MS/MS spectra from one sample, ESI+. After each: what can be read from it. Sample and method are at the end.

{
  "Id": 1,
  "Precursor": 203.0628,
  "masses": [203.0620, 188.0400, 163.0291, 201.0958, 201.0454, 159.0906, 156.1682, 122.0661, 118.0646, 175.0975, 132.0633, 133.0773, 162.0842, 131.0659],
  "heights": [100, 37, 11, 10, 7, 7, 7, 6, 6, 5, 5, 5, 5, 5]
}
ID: Ion C11H11N2S+, likely [M+H]+ of C11H10N2S; structure open. Observed at 10.4 min.

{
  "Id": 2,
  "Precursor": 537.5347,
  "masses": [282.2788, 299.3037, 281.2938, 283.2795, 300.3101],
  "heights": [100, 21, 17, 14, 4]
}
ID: Best ion formula, uncertain: C34H69N2O2+. This scan alone may not settle the call. Observed at 11.0 min.

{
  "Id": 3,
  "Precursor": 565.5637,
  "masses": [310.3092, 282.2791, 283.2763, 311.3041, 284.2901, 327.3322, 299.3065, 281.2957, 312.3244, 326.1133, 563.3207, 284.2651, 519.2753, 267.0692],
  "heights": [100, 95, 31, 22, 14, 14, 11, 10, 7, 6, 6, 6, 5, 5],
  "annotation": ["C20H40NO+", "", "", "C19H39N2O+", "C18H38NO+", "C20H43N2O+", "", "", "C20H42NO+", "", "", "", "", ""]
}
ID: [M+H]+ of C36H72N2O2; a weak lead is N-[2-(hexadecanoylamino)ethyl]octadecanamide, CCCCCCCCCCCCCCCCCC(=O)NCCNC(=O)CCCCCCCCCCCCCCC or something close to it. This scan alone may not settle the call. Confidence 0.69. Observed at 10.5 min.
Possible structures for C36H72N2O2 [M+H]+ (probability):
  N-[2-(hexadecanoylamino)ethyl]octadecanamide, CCCCCCCCCCCCCCCCCC(=O)NCCNC(=O)CCCCCCCCCCCCCCC, p=0.69
  something else, p=0.31

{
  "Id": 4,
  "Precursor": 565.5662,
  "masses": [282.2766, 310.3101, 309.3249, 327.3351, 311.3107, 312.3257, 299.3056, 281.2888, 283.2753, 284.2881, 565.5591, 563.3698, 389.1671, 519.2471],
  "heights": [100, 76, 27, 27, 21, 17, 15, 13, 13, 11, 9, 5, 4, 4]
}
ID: Composition C36H73N2O2+; not identified further. This scan alone may not settle the call. Observed at 10.5 min.

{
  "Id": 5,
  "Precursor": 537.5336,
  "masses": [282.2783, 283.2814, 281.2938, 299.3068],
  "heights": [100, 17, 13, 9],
  "annotation": ["C18H36NO+", "", "C18H37N2+", ""]
}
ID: [M+H]+ of C34H68N2O2; a weak lead is N-[2-(hexadecanoylamino)ethyl]hexadecanamide, CCCCCCCCCCCCCCCC(=O)NCCNC(=O)CCCCCCCCCCCCCCC or something close to it. This scan alone may not settle the call. Confidence 0.53. Observed at 10.4 min.
Possible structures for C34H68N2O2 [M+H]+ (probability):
  N-[2-(hexadecanoylamino)ethyl]hexadecanamide, CCCCCCCCCCCCCCCC(=O)NCCNC(=O)CCCCCCCCCCCCCCC, p=0.53
  something else, p=0.47

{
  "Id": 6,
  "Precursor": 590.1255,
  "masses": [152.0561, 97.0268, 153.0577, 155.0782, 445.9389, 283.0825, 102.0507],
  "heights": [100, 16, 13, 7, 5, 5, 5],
  "annotation": ["", "C5H5O2+", "", "", "", "", ""]
}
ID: [M+H]+ of C19H24N7O13P; a weak lead is Nc1nc2c(ncn2C2OC(COP(=O)(O)OCC3OC(n4ccc(=O)[nH]c4=O)C(O)C3O)C(O)C2O)c(=O)[nH]1 or something close to it. Likely class: Purine nucleotides. Confidence 0.51. Observed at 13.6 min.
Possible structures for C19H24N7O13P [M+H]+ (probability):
  Nc1nc2c(ncn2C2OC(CO)C(OP(=O)(O)OCC3OC(n4ccc(=O)[nH]c4=O)C(O)C3O)C2O)c(=O)[nH]1, p=0.10
  N=c1nc(O)c2ncn(C3OC(COP(=O)(O)OC4C(O)C(CO)OC4n4ccc(O)nc4=O)C(O)C3O)c2[nH]1, p=0.06
  Nc1nc2c(ncn2C2OC(COP(=O)(O)OC3C(CO)OC(n4ccc(=O)[nH]c4=O)C3O)C(O)C2O)c(=O)[nH]1, p=0.05
  Nc1nc2c(ncn2C2OC(COP(=O)(O)OCC3OC(n4ccc(=O)[nH]c4=O)C(O)C3O)C(O)C2O)c(=O)[nH]1, p=0.04
  something else, p=0.75

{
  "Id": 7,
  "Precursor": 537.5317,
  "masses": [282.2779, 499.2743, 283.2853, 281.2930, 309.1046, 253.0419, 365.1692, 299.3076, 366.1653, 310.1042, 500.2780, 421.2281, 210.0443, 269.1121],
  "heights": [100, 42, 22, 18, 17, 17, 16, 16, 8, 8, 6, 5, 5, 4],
  "annotation": ["C18H36NO+", "", "", "C18H37N2+", "", "", "", "", "", "", "", "", "", ""]
}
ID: Best ion formula, uncertain: C34H69N2O2+. Confidence 0.58. Observed at 11.2 min.
Possible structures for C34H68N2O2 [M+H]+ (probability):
  N-[2-(hexadecanoylamino)ethyl]hexadecanamide, CCCCCCCCCCCCCCCC(=O)NCCNC(=O)CCCCCCCCCCCCCCC, p=0.31
  something else, p=0.69

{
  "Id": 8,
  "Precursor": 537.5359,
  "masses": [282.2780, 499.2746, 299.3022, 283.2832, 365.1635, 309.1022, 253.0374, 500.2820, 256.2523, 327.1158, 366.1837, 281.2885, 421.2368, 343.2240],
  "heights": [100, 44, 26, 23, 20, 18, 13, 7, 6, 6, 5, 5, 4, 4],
  "annotation": ["C18H36NO+", "", "C18H39N2O+", "", "", "", "", "", "", "", "", "", "", ""]
}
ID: [M+H]+ of C34H68N2O2; a weak lead is N-[2-(hexadecanoylamino)ethyl]hexadecanamide, CCCCCCCCCCCCCCCC(=O)NCCNC(=O)CCCCCCCCCCCCCCC or something close to it. This scan alone may not settle the call. Confidence 0.69. Observed at 11.2 min.
Possible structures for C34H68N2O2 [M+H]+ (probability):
  N-[2-(hexadecanoylamino)ethyl]hexadecanamide, CCCCCCCCCCCCCCCC(=O)NCCNC(=O)CCCCCCCCCCCCCCC, p=0.69
  something else, p=0.31

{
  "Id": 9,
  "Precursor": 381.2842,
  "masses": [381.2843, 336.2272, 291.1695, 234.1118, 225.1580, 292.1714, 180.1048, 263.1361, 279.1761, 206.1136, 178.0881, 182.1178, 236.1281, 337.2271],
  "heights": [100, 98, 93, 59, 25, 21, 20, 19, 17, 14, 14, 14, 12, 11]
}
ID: No formula scored well. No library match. Observed at 11.5 min.

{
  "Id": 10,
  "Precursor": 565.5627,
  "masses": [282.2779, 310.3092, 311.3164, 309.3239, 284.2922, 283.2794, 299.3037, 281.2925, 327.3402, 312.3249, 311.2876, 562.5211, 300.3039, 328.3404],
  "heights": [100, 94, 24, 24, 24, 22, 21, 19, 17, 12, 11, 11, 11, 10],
  "annotation": ["C18H36NO+", "C20H40NO+", "", "C20H41N2+", "C18H38NO+", "", "C18H39N2O+", "C18H37N2+", "", "C20H42NO+", "", "", "", ""]
}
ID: [M+H]+ of C36H72N2O2; a weak lead is N-[2-(hexadecanoylamino)ethyl]octadecanamide, CCCCCCCCCCCCCCCCCC(=O)NCCNC(=O)CCCCCCCCCCCCCCC or something close to it. This scan alone may not settle the call. Confidence 0.66. Observed at 10.5 min.
Possible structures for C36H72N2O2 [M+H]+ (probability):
  N-[2-(hexadecanoylamino)ethyl]octadecanamide, CCCCCCCCCCCCCCCCCC(=O)NCCNC(=O)CCCCCCCCCCCCCCC, p=0.66
  something else, p=0.34

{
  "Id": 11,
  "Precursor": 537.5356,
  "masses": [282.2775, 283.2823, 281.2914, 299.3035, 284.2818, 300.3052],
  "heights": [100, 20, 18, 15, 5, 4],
  "annotation": ["C18H36NO+", "", "C18H37N2+", "C18H39N2O+", "", ""]
}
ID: [M+H]+ of C34H68N2O2; a weak lead is N-[2-(hexadecanoylamino)ethyl]hexadecanamide, CCCCCCCCCCCCCCCC(=O)NCCNC(=O)CCCCCCCCCCCCCCC or something close to it. Confidence 0.66. Observed at 10.4 min.
Possible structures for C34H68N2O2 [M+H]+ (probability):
  N-[2-(hexadecanoylamino)ethyl]hexadecanamide, CCCCCCCCCCCCCCCC(=O)NCCNC(=O)CCCCCCCCCCCCCCC, p=0.66
  something else, p=0.34

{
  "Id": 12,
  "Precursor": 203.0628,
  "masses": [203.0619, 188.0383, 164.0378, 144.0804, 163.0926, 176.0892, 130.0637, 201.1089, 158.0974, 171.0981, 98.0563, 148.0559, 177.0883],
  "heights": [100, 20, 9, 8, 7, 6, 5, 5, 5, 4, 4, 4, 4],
  "annotation": ["C11H11N2S+ (precursor)", "C10H8N2S+•", "C8H8N2S+•", "C10H10N+ (loss of CHNS)", "", "", "C9H8N+ (loss of C2H3NS)", "", "", "", "", "", ""]
}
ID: Ion C11H11N2S+, likely [M+H]+ of C11H10N2S; structure open. Confidence 0.80. Observed at 10.6 min.
Possible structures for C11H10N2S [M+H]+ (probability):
  2-methylsulfanyl-5-phenylpyrimidine, CSc1ncc(-c2ccccc2)cn1, p=0.13
  something else, p=0.87

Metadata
Species: Staphylococcus aureus
Instrument: maXis
This injection: strain: JE2; material: culture supernatant XAD16 extract; setting: anaerobic culture; treatment: monoculture; medium: BHI liquid medium; method: C18 reversed phase, ESI positive, maXis Q-TOF
Data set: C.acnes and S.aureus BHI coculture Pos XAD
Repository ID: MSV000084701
